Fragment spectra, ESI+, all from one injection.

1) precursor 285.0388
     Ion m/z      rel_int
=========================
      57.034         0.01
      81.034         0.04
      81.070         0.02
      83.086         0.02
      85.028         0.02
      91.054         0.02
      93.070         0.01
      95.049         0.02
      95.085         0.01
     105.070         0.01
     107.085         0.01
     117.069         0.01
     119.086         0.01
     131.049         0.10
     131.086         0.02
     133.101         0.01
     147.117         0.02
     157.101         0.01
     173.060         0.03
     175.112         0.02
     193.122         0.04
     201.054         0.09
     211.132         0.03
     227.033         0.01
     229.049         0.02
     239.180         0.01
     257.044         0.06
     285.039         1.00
Ion formula probably C15H9O6+. A better scan would help confirm this. RT 4.9 min.

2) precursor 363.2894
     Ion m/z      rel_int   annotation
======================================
      57.070         1.00      C4H9+
      67.055         0.50      C5H7+
      71.086         0.33     C5H11+
      79.054         0.18      C6H7+
      81.070         0.66      C6H9+
      91.054         0.32      C7H7+
      93.070         0.39      C7H9+
      95.086         0.49     C7H11+
     105.070         0.33      C8H9+
     107.085         0.31     C8H11+
     109.101         0.43     C8H13+
     119.085         0.38     C9H11+
     121.101         0.43
     123.117         0.26     C9H15+
     127.112         0.42    C8H15O+
     131.086         0.21    C10H11+
     133.101         0.76
     135.117         0.22
     141.127         0.25    C9H17O+
     145.101         0.19    C11H13+
     147.117         0.43
     151.112         0.24   C10H15O+
     215.127         0.25
     229.143         0.21
     309.258         0.20    C23H33+
     327.268         0.19   C23H35O+
     345.279         0.82  C23H37O2+
     363.289         0.61  precursor
Tentatively the lipid FA 23:3;O2 (C23H40O4, [M+H-H2O]+). RT 4.9 min.

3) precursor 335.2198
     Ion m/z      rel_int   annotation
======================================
      55.055         0.05      C4H7+
      57.070         0.06      C4H9+
      67.055         0.09      C5H7+
      69.070         0.06      C5H9+
      71.086         0.03     C5H11+
      79.054         0.05      C6H7+
      81.070         0.16      C6H9+
      83.086         0.05     C6H11+
      91.054         0.05      C7H7+
      93.070         0.09      C7H9+
      95.086         0.17     C7H11+
      97.101         0.03     C7H13+
     105.070         0.05      C8H9+
     107.085         0.07     C8H11+
     109.065         0.04     C7H9O+
     109.101         0.10     C8H13+
     119.086         0.07     C9H11+
     121.101         0.07
     123.117         0.04     C9H15+
     131.085         0.04    C10H11+
     133.101         0.06
     135.117         0.06
     145.102         0.04    C11H13+
     161.132         0.04    C12H17+
     289.180         0.05
     299.199         0.05
     317.210         0.34
     335.219         1.00  precursor
Ion formula probably C18H32NaO4+. A better scan would help confirm this. RT 5.0 min.

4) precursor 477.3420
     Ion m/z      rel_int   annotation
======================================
      57.070         0.38      C4H9+
      67.055         0.25      C5H7+
      71.086         0.14     C5H11+
      79.054         0.17      C6H7+
      81.070         0.47      C6H9+
      91.054         0.13      C7H7+
      93.070         0.32      C7H9+
      95.086         0.35     C7H11+
     105.070         0.18      C8H9+
     107.086         0.20     C8H11+
     109.101         0.26     C8H13+
     119.086         0.23     C9H11+
     121.101         0.29
     123.117         0.17     C9H15+
     127.112         0.28    C8H15O+
     131.085         0.15    C10H11+
     133.101         0.69
     135.117         0.16
     141.127         0.19    C9H17O+
     147.117         0.31
     151.112         0.20   C10H15O+
     165.127         0.13   C11H17O+
     215.127         0.26  C11H19O4+
     229.143         0.23  C12H21O4+
     309.257         0.17
     327.268         0.15   C23H35O+
     345.279         1.00  C23H37O2+
     363.289         0.88  C23H39O3+
C25H49O8+; most likely C25H48O8 as [M+H]+. No structure assigned. RT 5.0 min.
Candidates for C25H48O8 [M+H]+, with the chance of each: Tetrasclerol A, CCCCCCCCC(O)C(O)CCC(O)C(O)CCCC(CCCCC(=O)O)OC(C)=O, p=0.38 | CCCCCCCC(O)C(O)CCC(O)C(O)CCCCC(CCCCC(=O)O)OC(C)=O (in silico), p=0.03 | not listed, p=0.59

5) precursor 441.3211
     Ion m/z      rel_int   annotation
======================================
      57.070         0.69      C4H9+
      67.055         0.42      C5H7+
      71.086         0.32     C5H11+
      81.070         0.72      C6H9+
      83.086         0.23     C6H11+
      91.054         0.31      C7H7+
      93.070         0.35      C7H9+
      95.086         0.58     C7H11+
     105.070         0.30      C8H9+
     107.085         0.33     C8H11+
     109.101         0.44     C8H13+
     119.085         0.47     C9H11+
     121.101         0.43
     123.117         0.25     C9H15+
     127.112         0.25    C8H15O+
     131.085         0.27    C10H11+
     133.101         0.91
     135.117         0.27
     141.127         0.26    C9H17O+
     145.101         0.24    C11H13+
     147.117         0.53
     151.112         0.28   C10H15O+
     169.159         0.23   C11H21O+
     171.116         0.24    C13H15+
     229.143         0.30  C12H21O4+
     327.269         0.24   C23H35O+
     345.279         1.00  C23H37O2+
     363.289         0.96  C23H39O3+
Ion formula probably C25H45O6+. RT 5.0 min.

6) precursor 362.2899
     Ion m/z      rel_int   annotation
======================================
      67.055         0.36      C5H7+
      69.070         0.10      C5H9+
      71.049         0.78     C4H7O+
      71.086         0.10     C5H11+
      79.054         0.07      C6H7+
      81.070         0.46      C6H9+
      83.086         0.09     C6H11+
      91.054         0.05      C7H7+
      93.070         0.08      C7H9+
      95.085         0.09     C7H11+
      97.101         0.11     C7H13+
      99.080         0.12    C6H11O+
     105.070         0.06      C8H9+
     109.101         0.33     C8H13+
     119.085         0.07     C9H11+
     123.117         0.16     C9H15+
     125.096         0.17    C8H13O+
     135.080         0.05    C9H11O+
     135.117         0.07
     137.096         0.05    C9H13O+
     147.117         0.05
     155.107         0.39   C9H15O2+
     155.143         0.89   C10H19O+
     161.133         0.07    C12H17+
     171.101         0.05   C9H15O3+
     173.117         1.00   C9H17O3+
     189.112         0.24   C9H17O4+
     277.216         0.13  C18H29O2+
Tentatively the lipid FA 19:1;O3 (C19H36O5, [M+NH4]+). RT 5.0 min.

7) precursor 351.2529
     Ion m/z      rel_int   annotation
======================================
      67.055         0.91      C5H7+
      68.058         0.32
      69.070         0.31      C5H9+
      71.086         0.45     C5H11+
      79.054         0.45      C6H7+
      81.070         0.65      C6H9+
      91.054         0.30      C7H7+
      93.070         0.63      C7H9+
      94.073         0.34
      95.086         0.50     C7H11+
      97.101         0.28     C7H13+
      99.080         0.38    C6H11O+
     105.070         0.31      C8H9+
     107.085         0.52     C8H11+
     108.089         0.31
     109.101         0.50     C8H13+
     110.104         0.29
     119.086         0.28     C9H11+
     121.101         0.31
     133.101         0.37
     135.117         0.34
     136.120         0.29
     147.117         0.27
     148.120         0.30
     152.115         0.27
     162.136         0.31
     260.209         0.57
     278.220         1.00
C21H35O4+; most likely C21H34O4 as [M+H]+. No structure assigned. RT 5.0 min.

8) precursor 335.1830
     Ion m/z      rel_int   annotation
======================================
      57.034         0.04     C3H5O+
      67.055         0.05      C5H7+
      79.054         0.04      C6H7+
      81.070         0.07      C6H9+
      83.086         0.03     C6H11+
      91.054         0.03      C7H7+
      93.070         0.06      C7H9+
      95.086         0.05     C7H11+
     105.070         0.03      C8H9+
     107.085         0.06     C8H11+
     109.065         0.03     C7H9O+
     109.101         0.04     C8H13+
     119.086         0.04     C9H11+
     121.101         0.04
     123.080         0.03    C8H11O+
     125.096         0.03    C8H13O+
     131.086         0.03    C10H11+
     133.101         0.03
     135.080         0.03    C9H11O+
     147.080         0.03   C10H11O+
     151.075         0.06   C9H11O2+
     159.117         0.03    C12H15+
     181.121         0.03  C11H17O2+
     233.154         0.04  C15H21O2+
     271.169         0.04
     289.180         0.18
     317.210         0.08
     335.183         1.00  precursor
Ion formula C17H28NaO5+; adduct and structure open. This ion alone may not settle the call. RT 5.0 min.

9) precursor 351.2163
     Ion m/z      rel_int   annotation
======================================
      67.055         0.38      C5H7+
      69.070         0.14      C5H9+
      71.086         0.34     C5H11+
      79.054         0.21      C6H7+
      81.070         0.40      C6H9+
      83.086         0.11     C6H11+
      91.054         0.16      C7H7+
      93.070         0.30      C7H9+
      95.086         0.34     C7H11+
      99.080         0.30    C6H11O+
     105.070         0.17      C8H9+
     107.086         0.26     C8H11+
     109.101         0.20     C8H13+
     119.086         0.20     C9H11+
     121.101         0.19
     133.101         0.20
     135.117         0.20
     145.101         0.11    C11H13+
     147.117         0.20
     149.132         0.11    C11H17+
     151.112         0.17   C10H15O+
     161.132         0.21    C12H17+
     163.112         0.12   C11H15O+
     195.099         0.12
     241.195         0.12    C18H25+
     259.206         0.23   C18H27O+
     277.216         0.27  C18H29O2+
     351.215         1.00  precursor
Likely the lipid FA 20:5;O3 (C20H30O5, [M+H]+). A better scan would help confirm this. RT 5.1 min.

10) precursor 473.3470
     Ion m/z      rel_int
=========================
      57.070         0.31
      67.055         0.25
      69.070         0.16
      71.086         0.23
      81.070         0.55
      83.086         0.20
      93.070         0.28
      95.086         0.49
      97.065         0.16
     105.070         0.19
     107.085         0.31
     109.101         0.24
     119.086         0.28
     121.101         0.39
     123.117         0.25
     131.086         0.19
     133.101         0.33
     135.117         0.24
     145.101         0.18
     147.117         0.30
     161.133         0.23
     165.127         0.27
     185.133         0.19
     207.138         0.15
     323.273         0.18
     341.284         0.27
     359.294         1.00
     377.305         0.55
Candidate ion formulas, none certain: C26H49O7+ (95% of fragment height). Top candidate: [M+H]+ of C26H48O7. Under C26H49O7+: fragment formulas: 377.305 C24H41O3+, 359.294 C24H39O2+, 341.284 C24H37O+, 323.273 C24H35+, 207.138 C13H19O2+, 185.133 C14H17+, 165.127 C11H17O+, 161.133 C12H17+, 145.101 C11H13+, 131.086 C10H11+, 123.117 C9H15+, 119.086 C9H11+, 109.101 C8H13+, 107.085 C8H11+, 105.070 C8H9+, 97.065 C6H9O+, 95.086 C7H11+, 93.070 C7H9+, 83.086 C6H11+, 81.070 C6H9+, 71.086 C5H11+, 69.070 C5H9+, 67.055 C5H7+, 57.070 C4H9+. RT 5.1 min.

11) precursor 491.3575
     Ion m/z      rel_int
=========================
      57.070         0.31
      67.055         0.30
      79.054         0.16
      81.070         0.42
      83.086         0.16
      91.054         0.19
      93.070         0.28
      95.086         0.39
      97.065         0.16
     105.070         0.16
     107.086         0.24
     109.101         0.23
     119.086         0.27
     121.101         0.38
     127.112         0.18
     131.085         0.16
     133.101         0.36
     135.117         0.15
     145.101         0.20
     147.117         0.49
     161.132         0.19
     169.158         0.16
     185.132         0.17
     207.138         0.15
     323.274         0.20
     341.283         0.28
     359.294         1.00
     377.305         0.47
Candidate ion formulas, none certain: C26H51O8+ (91% of fragment height). Top candidate: [M+H]+ of C26H50O8. Under C26H51O8+: peaks explained: 377.305 C24H41O3+, 359.294 C24H39O2+, 341.283 C24H37O+, 207.138 C13H19O2+, 185.132 C14H17+, 169.158 C11H21O+, 161.132 C12H17+, 145.101 C11H13+, 131.085 C10H11+, 127.112 C8H15O+, 119.086 C9H11+, 109.101 C8H13+, 107.086 C8H11+, 105.070 C8H9+, 97.065 C6H9O+, 95.086 C7H11+, 93.070 C7H9+, 91.054 C7H7+, 83.086 C6H11+, 81.070 C6H9+, 79.054 C6H7+, 67.055 C5H7+, 57.070 C4H9+. RT 5.1 min.

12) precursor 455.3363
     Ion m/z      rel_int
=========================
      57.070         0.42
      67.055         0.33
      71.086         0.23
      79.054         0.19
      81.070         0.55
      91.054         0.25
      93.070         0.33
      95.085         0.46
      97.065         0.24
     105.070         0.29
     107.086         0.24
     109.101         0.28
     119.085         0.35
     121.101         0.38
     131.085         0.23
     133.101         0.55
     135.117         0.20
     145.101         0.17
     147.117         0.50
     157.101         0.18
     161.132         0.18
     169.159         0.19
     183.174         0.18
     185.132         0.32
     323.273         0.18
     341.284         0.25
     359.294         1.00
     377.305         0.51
Candidate ion formulas, none certain: C26H47O6+ (95% of fragment height). Top candidate: [M+H]+ of C26H46O6. Under C26H47O6+: assigned ions: 377.305 C24H41O3+, 359.294 C24H39O2+, 341.284 C24H37O+, 323.273 C24H35+, 185.132 C14H17+, 183.174 C12H23O+, 169.159 C11H21O+, 161.132 C12H17+, 157.101 C12H13+, 145.101 C11H13+, 131.085 C10H11+, 119.085 C9H11+, 109.101 C8H13+, 107.086 C8H11+, 105.070 C8H9+, 97.065 C6H9O+, 95.085 C7H11+, 93.070 C7H9+, 91.054 C7H7+, 81.070 C6H9+, 79.054 C6H7+, 71.086 C5H11+, 67.055 C5H7+, 57.070 C4H9+. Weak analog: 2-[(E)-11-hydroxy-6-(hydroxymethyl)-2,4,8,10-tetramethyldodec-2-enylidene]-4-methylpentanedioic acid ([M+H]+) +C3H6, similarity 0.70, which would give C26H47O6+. RT 5.1 min.

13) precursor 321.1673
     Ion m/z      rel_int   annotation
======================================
      67.055         0.10      C5H7+
      79.054         0.07      C6H7+
      81.070         0.15      C6H9+
      91.054         0.11      C7H7+
      93.070         0.10      C7H9+
      95.086         0.14     C7H11+
     105.070         0.12      C8H9+
     107.086         0.09     C8H11+
     117.070         0.08      C9H9+
     119.085         0.11     C9H11+
     121.101         0.07
     131.086         0.15    C10H11+
     133.101         0.12
     143.086         0.09    C11H11+
     145.101         0.22    C11H13+
     149.096         0.07   C10H13O+
     151.112         0.09   C10H15O+
     159.117         0.12    C12H15+
     169.101         0.15    C13H13+
     183.117         0.10    C14H15+
     185.132         0.08    C14H17+
     187.148         0.22    C14H19+
     201.164         0.12    C15H21+
     211.148         0.22
     229.159         0.27   C16H21O+
     275.201         0.13
     289.180         0.13
     321.167         1.00  precursor
C16H26NaO5+; most likely C16H26O5 as [M+Na]+. No structure assigned. RT 5.1 min.

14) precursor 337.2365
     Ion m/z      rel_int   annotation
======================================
      55.055         0.30      C4H7+
      57.070         0.58      C4H9+
      67.055         0.35      C5H7+
      69.070         0.22      C5H9+
      79.054         0.21      C6H7+
      81.070         0.53      C6H9+
      83.086         0.35     C6H11+
      85.065         0.41     C5H9O+
      93.070         0.34      C7H9+
      95.085         0.64     C7H11+
      97.101         0.56     C7H13+
     107.085         0.41     C8H11+
     109.065         0.27     C7H9O+
     109.101         0.34     C8H13+
     119.085         0.20     C9H11+
     121.101         0.27
     125.096         0.47    C8H13O+
     135.080         0.28    C9H11O+
     137.060         0.25    C8H9O2+
     165.127         0.20   C11H17O+
     177.127         0.20   C12H17O+
     203.143         0.19   C14H19O+
     217.159         0.20   C15H21O+
     235.169         0.26  C15H23O2+
     273.185         0.18  C18H25O2+
     291.195         0.39  C18H27O3+
     319.226         0.92  C20H31O3+
     337.235         1.00  precursor
C20H33O4+; most likely C20H32O4 as [M+H]+. No structure assigned. RT 5.2 min.

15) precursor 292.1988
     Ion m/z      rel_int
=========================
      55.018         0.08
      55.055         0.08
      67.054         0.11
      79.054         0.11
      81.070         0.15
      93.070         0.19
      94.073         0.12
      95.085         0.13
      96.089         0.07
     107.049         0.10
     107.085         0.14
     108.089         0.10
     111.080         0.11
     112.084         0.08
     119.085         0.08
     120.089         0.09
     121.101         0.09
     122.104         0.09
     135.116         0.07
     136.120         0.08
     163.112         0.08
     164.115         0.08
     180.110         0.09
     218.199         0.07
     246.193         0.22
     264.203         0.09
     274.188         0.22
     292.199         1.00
Ion formula C18H27O3+; adduct and structure open. The selected precursor is its M+1 isotope peak. RT 5.2 min.

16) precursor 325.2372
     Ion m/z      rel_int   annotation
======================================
      57.070         0.37      C4H9+
      67.055         0.73      C5H7+
      69.070         0.41      C5H9+
      71.086         0.38     C5H11+
      79.054         0.44      C6H7+
      81.070         0.99      C6H9+
      83.086         0.42     C6H11+
      93.070         0.73      C7H9+
      95.085         0.86     C7H11+
      97.065         0.48     C6H9O+
      97.101         0.41     C7H13+
     107.086         0.70     C8H11+
     109.101         0.62     C8H13+
     111.080         0.57    C7H11O+
     119.086         0.41     C9H11+
     121.101         0.72
     125.096         0.59    C8H13O+
     131.085         0.37    C10H11+
     133.101         0.48
     135.117         0.58
     137.096         0.41    C9H13O+
     145.101         0.35    C11H13+
     215.180         0.45    C16H23+
     233.190         0.53   C16H25O+
     271.060         1.00
     275.201         0.66  C18H27O2+
     293.211         0.59  C18H29O3+
     307.227         0.40  C19H31O3+
Ion formula C19H33O4+; adduct and structure open. RT 5.2 min.

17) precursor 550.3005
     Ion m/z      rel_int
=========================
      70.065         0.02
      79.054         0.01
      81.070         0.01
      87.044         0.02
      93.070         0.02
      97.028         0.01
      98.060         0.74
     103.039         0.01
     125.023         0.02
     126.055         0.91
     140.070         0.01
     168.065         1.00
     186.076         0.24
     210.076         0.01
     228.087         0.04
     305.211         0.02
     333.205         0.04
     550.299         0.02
Candidate ion formulas, none certain: C29H44NO9+ (100% of fragment height). Under C29H44NO9+: main product ions: 186.076 C8H12NO4+, 168.065 C8H10NO3+. RT 5.2 min.

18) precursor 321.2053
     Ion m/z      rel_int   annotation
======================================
      55.055         0.21      C4H7+
      57.034         0.21     C3H5O+
      67.055         0.44      C5H7+
      69.070         0.27      C5H9+
      79.054         0.31      C6H7+
      81.070         0.53      C6H9+
      83.086         0.28     C6H11+
      91.054         0.28      C7H7+
      93.070         0.44      C7H9+
      95.049         0.29     C6H7O+
      95.085         0.39     C7H11+
      97.065         0.22     C6H9O+
     105.070         0.34      C8H9+
     107.085         0.37     C8H11+
     109.101         0.42     C8H13+
     119.085         0.39     C9H11+
     121.101         0.25
     131.086         0.30    C10H11+
     133.101         0.37
     145.101         0.38    C11H13+
     147.117         0.24
     149.096         0.23   C10H13O+
     151.112         0.23   C10H15O+
     159.117         0.22    C12H15+
     187.148         0.34    C14H19+
     229.159         0.25   C16H21O+
     275.200         0.77  C18H27O2+
     321.205         1.00  precursor
C19H29O4+; most likely C19H28O4 as [M+H]+. No structure assigned. A better scan would help confirm this. RT 5.2 min.

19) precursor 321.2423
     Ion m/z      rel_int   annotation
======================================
      55.055         0.31      C4H7+
      57.034         0.31     C3H5O+
      67.055         0.57      C5H7+
      69.070         0.35      C5H9+
      79.054         0.43      C6H7+
      81.070         0.76      C6H9+
      83.086         0.36     C6H11+
      91.054         0.48      C7H7+
      93.070         0.64      C7H9+
      95.049         0.34     C6H7O+
      95.086         0.56     C7H11+
     105.070         0.45      C8H9+
     107.086         0.47     C8H11+
     109.101         0.54     C8H13+
     117.070         0.28      C9H9+
     119.085         0.54     C9H11+
     121.101         0.34
     123.080         0.30    C8H11O+
     131.085         0.45    C10H11+
     133.101         0.50
     145.101         0.48    C11H13+
     147.117         0.30
     149.096         0.29   C10H13O+
     159.117         0.32    C12H15+
     187.148         0.45    C14H19+
     229.159         0.32
     275.200         1.00  C18H27O2+
     321.242         0.48  precursor
Tentatively the lipid FA 18:4;O ethyl ester (C20H32O3, [M+H]+). RT 5.3 min.

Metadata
Source given for the study: environmental samples
Instrument: Q Exactive
Method: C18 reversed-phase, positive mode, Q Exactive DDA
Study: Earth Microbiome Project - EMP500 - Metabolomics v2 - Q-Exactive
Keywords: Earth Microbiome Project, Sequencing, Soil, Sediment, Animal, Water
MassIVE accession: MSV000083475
